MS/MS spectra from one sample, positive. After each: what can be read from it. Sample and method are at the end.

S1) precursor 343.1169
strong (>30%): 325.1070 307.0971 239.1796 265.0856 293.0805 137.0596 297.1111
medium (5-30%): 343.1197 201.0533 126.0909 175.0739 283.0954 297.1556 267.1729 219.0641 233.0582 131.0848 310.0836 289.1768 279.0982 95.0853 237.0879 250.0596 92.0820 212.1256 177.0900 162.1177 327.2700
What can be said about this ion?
Tentatively Decarboxylated 8,5'-diferulic acid, COc1cc(C=Cc2cc(C=CC(=O)O)cc(OC)c2O)ccc1O or a related isomer (C19H18O6, [M+H]+). Estimated probability 0.53. Observed at 11.8 min.
Candidates for C19H18O6 [M+H]+, with the chance of each: 0.08 Decarboxylated 8,5'-diferulic acid, COc1cc(C=Cc2cc(C=CC(=O)O)cc(OC)c2O)ccc1O | 0.08 COc1cc(C=Cc2cc(O)c(OC)cc2C=CC(=O)O)ccc1O | 0.84 other
Fragment ions: 95.0853 C7H11+ | 131.0848 C10H11+ | 137.0596 C8H9O2+ | 177.0900 C11H13O2+ | 265.0856 C17H13O3+ (C2H6O3 lost) | 283.0954 C17H15O4+ (C2H4O2 lost) | 293.0805 C18H13O4+ (CH6O2 lost) | 297.1111 C18H17O4+ (CH2O2 lost) | 307.0971 C19H15O4+ (2 H2O lost) | 310.0836 C18H14O5+• | 325.1070 C19H17O5+ (H2O lost) | 343.1197 C19H19O6+ (precursor)

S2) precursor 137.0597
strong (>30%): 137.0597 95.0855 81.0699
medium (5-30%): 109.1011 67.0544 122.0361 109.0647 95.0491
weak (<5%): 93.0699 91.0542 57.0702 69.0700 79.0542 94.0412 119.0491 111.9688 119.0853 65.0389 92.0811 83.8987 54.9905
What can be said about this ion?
C8H9O2+; most likely C8H8O2 as [M+H]+. No structure assigned. Estimated probability 0.80. Observed at 11.8 min.
Fragment ions: 67.0544 C5H7+ (C3H2O2 lost) | 79.0542 C6H7+ (C2H2O2 lost) | 81.0699 C6H9+ (C2O2 lost) | 91.0542 C7H7+ (CH2O2 lost) | 93.0699 C7H9+ (CO2 lost) | 95.0491 C6H7O+ (C2H2O lost) | 109.0647 C7H9O+ (CO lost) | 119.0491 C8H7O+ (H2O lost) | 122.0361 C7H6O2+• | 137.0597 C8H9O2+ (precursor)

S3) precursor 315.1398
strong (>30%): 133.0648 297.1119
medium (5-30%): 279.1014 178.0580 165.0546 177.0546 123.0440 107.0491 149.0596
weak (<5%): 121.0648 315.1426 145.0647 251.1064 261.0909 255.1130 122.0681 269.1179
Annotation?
Low-mass fragments fit 123.0440 C7H7O2+, 107.0491 C7H7O+. Observed at 11.8 min.

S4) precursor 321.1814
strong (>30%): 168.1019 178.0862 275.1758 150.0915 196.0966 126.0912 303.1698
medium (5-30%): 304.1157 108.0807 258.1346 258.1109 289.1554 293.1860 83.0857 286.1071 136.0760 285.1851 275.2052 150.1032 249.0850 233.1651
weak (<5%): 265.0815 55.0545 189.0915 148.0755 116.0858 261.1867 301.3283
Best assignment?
C17H25N2O4+; most likely C17H24N2O4 as [M+H]+. No structure assigned. Estimated probability 0.88. Observed at 11.8 min.
Fragment ions: 55.0545 C4H7+ | 83.0857 C6H11+ | 108.0807 C7H10N+ | 126.0912 C7H12NO+ | 136.0760 C8H10NO+ | 148.0755 C9H10NO+ | 150.0915 C9H12NO+ | 168.1019 C9H14NO2+ | 178.0862 C10H12NO2+ | 189.0915 C12H13O2+ | 196.0966 C10H14NO3+ | 233.1651 C14H21N2O+ (C3H4O3 lost) | 275.1758 C16H23N2O2+ (CH2O2 lost) | 289.1554 C16H21N2O3+ (CH4O lost) | 293.1860 C16H25N2O3+ (CO lost) | 303.1698 C17H23N2O3+ (H2O lost)

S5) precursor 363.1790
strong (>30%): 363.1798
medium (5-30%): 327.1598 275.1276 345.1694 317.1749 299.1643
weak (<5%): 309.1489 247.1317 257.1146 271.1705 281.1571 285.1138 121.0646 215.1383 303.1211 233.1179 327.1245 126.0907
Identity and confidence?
C20H27O6+; most likely C20H26O6 as [M+H]+. No structure assigned. Estimated probability 0.72. Observed at 11.8 min.
Fragment ions: 121.0646 C8H9O+ | 233.1179 C14H17O3+ | 275.1276 C16H19O4+ (C4H8O2 lost) | 299.1643 C19H23O3+ (CH2O2 + H2O lost) | 309.1489 C20H21O3+ (3 H2O lost) | 317.1749 C19H25O4+ (CH2O2 lost) | 327.1598 C20H23O4+ (2 H2O lost) | 345.1694 C20H25O5+ (H2O lost) | 363.1798 C20H27O6+ (precursor)

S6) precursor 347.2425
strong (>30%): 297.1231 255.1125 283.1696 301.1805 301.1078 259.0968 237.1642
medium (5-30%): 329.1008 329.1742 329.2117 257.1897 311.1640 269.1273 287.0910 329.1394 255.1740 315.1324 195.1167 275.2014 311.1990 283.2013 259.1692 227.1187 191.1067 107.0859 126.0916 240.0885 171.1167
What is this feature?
Low-mass fragments fit 126.0916 C7H12NO+, 107.0859 C8H11+. Observed at 11.8 min.

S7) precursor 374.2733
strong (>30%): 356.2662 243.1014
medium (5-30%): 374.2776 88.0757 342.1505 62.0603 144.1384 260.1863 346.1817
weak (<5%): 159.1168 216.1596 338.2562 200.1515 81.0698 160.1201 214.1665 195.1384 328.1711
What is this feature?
Low-mass fragments fit 144.1384 C8H18NO+, 88.0757 C4H10NO+, 62.0603 C2H8NO+. Observed at 11.8 min.

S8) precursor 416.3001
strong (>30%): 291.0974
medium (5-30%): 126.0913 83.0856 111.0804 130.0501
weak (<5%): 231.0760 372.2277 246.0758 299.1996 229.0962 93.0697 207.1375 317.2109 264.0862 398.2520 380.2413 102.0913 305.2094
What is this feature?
Low-mass fragments fit 130.0501 C5H8NO3+, 126.0913 C7H12NO+, 111.0804 C7H11O+, 83.0856 C6H11+. Observed at 11.9 min.

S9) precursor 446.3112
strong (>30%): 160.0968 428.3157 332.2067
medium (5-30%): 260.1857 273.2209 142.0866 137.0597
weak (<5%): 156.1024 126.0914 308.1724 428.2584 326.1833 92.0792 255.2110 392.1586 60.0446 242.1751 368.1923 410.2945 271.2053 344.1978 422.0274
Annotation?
Low-mass fragments fit 160.0968 C7H14NO3+, 142.0866 C7H12NO2+. Observed at 11.9 min.

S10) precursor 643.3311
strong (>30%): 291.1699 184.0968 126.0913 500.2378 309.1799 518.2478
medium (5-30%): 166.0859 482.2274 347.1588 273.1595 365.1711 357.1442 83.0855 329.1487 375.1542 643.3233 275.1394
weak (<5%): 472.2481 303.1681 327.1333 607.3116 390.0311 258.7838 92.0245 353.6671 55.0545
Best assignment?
Low-mass fragments fit 126.0913 C7H12NO+, 83.0855 C6H11+. Observed at 12.0 min.

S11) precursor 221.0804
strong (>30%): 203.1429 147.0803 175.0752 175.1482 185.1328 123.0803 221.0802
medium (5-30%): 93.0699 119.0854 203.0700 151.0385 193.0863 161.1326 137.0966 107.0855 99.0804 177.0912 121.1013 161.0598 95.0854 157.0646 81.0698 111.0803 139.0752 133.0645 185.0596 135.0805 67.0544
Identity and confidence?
The ion is C12H13O4+. Estimated probability 1.00. Observed at 12.0 min.
Fragment ions: 67.0544 C5H7+ | 81.0698 C6H9+ | 93.0699 C7H9+ | 107.0855 C8H11+ | 119.0854 C9H11+ | 121.1013 C9H13+ (C3O4 lost) | 123.0803 C8H11O+ (C4H2O3 lost) | 133.0645 C9H9O+ (C3H4O3 lost) | 135.0805 C9H11O+ (C3H2O3 lost) | 137.0966 C9H13O+ (C3O3 lost) | 139.0752 C8H11O2+ (C4H2O2 lost) | 147.0803 C10H11O+ (C2H2O3 lost) | 151.0385 C8H7O3+ (C4H6O lost) | 157.0646 C11H9O+ (CH2O2 + H2O lost) | 161.0598 C10H9O2+ (C2H4O2 lost) | 175.0752 C11H11O2+ (CH2O2 lost) | 177.0912 C11H13O2+ (CO2 lost) | 185.0596 C12H9O2+ (2 H2O lost) | 193.0863 C11H13O3+ (CO lost) | 203.0700 C12H11O3+ (H2O lost) | 221.0802 C12H13O4+ (precursor)

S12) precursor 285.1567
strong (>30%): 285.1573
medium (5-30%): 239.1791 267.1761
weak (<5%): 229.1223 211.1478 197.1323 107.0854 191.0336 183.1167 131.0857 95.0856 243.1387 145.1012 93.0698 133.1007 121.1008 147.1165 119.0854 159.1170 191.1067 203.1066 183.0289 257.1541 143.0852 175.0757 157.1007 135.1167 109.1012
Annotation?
Tentative composition C15H22N2NaO2+. Another ion of the same compound would help confirm this. Observed at 12.0 min.

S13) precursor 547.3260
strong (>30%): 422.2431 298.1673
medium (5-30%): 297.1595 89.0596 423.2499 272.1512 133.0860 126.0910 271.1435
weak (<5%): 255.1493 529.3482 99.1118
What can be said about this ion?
Low-mass fragments fit 133.0860 C6H13O3+, 126.0910 C7H12NO+, 89.0596 C4H9O2+. Observed at 12.0 min.

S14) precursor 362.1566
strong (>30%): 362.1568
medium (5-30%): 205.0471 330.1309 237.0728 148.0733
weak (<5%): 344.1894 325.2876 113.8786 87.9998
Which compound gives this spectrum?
C17H25NNaO6+; most likely C17H25NO6 as [M+Na]+. No structure assigned. Estimated probability 0.73. Observed at 12.0 min.
Fragment ions: 148.0733 C7H11NNaO+ | 205.0471 C9H10NaO4+ | 237.0728 C10H14NaO5+ | 330.1309 C16H21NNaO5+ (CH4O lost) | 362.1568 C17H25NNaO6+ (precursor)

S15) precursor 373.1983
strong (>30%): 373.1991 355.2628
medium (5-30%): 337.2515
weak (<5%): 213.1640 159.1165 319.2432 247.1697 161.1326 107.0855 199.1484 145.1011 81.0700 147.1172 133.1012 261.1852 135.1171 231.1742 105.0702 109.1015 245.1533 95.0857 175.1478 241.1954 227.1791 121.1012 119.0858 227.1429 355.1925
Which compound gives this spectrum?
C20H30NaO5+; most likely C20H30O5 as [M+Na]+. No structure assigned. Observed at 12.1 min.

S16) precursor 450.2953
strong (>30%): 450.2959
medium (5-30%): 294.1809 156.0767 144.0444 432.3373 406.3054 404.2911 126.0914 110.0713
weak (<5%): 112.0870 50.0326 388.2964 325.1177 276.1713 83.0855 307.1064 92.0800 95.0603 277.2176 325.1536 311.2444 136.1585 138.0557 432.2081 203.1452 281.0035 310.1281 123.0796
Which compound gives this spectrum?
C24H40N3O5+; most likely C24H39N3O5 as [M+H]+. No structure assigned. Estimated probability 0.76. Observed at 12.1 min.
Fragment ions: 83.0855 C6H11+ | 95.0603 C5H7N2+ | 110.0713 C5H8N3+ | 112.0870 C5H10N3+ | 123.0796 C8H11O+ | 126.0914 C7H12NO+ | 138.0557 C7H8NO2+ | 144.0444 C9H6NO+ | 156.0767 C6H10N3O2+ | 276.1713 C15H22N3O2+ | 294.1809 C15H24N3O3+ | 388.2964 C23H38N3O2+ (CH2O3 lost) | 404.2911 C23H38N3O3+ (CH2O2 lost) | 406.3054 C23H40N3O3+ (CO2 lost) | 450.2959 C24H40N3O5+ (precursor)

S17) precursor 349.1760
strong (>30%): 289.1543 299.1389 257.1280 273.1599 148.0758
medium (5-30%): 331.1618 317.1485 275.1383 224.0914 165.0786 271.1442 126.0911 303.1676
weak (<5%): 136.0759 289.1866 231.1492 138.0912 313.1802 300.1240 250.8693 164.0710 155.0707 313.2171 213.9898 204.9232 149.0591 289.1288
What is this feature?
C18H25N2O5+; most likely C18H24N2O5 as [M+H]+. No structure assigned. Estimated probability 0.84. Observed at 12.1 min.
Fragment ions: 126.0911 C7H12NO+ | 136.0759 C8H10NO+ | 138.0912 C8H12NO+ | 148.0758 C9H10NO+ | 224.0914 C11H14NO4+ | 231.1492 C14H19N2O+ | 257.1280 C15H17N2O2+ (C3H8O3 lost) | 271.1442 C16H19N2O2+ (C2H6O3 lost) | 273.1599 C16H21N2O2+ (C2H4O3 lost) | 275.1383 C15H19N2O3+ (C3H6O2 lost) | 289.1543 C16H21N2O3+ (C2H4O2 lost) | 299.1389 C17H19N2O3+ (CH6O2 lost) | 317.1485 C17H21N2O4+ (CH4O lost)

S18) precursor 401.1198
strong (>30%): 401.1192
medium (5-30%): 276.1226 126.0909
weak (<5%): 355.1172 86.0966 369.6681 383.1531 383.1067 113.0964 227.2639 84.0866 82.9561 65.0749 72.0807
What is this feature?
Low-mass fragments fit 126.0909 C7H12NO+, 113.0964 C7H13O+, 86.0966 C5H12N+, 72.0807 C4H10N+. Possible markers: 86.0966 (leucine or isoleucine immonium). Observed at 12.1 min.

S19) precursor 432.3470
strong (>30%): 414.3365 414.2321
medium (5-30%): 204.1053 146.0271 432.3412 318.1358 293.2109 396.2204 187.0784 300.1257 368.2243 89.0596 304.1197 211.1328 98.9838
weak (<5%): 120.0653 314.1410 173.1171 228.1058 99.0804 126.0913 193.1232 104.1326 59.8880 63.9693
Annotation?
Tentatively Peimine, CC1CCC2N(C1)CC1C3CC4C(CC(O)C5CC(O)CCC54C)C3CCC1C2(C)O or a related isomer (C27H45NO3, [M+H]+). Estimated probability 0.70. Observed at 12.2 min.
Candidates for C27H45NO3 [M+H]+, with the chance of each: 0.37 Peimine, CC1CCC2N(C1)CC1C3CC4C(CC(O)C5CC(O)CCC54C)C3CCC1C2(C)O | 0.63 other
Fragment ions: 120.0653 C4H10NO3+ | 173.1171 C9H17O3+ | 211.1328 C12H19O3+ | 293.2109 C18H29O3+ | 414.3365 C27H44NO2+ (H2O lost)

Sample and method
Species: Homo sapiens
Treatment: vegan diet
Extract: wet
Material: stool
Method: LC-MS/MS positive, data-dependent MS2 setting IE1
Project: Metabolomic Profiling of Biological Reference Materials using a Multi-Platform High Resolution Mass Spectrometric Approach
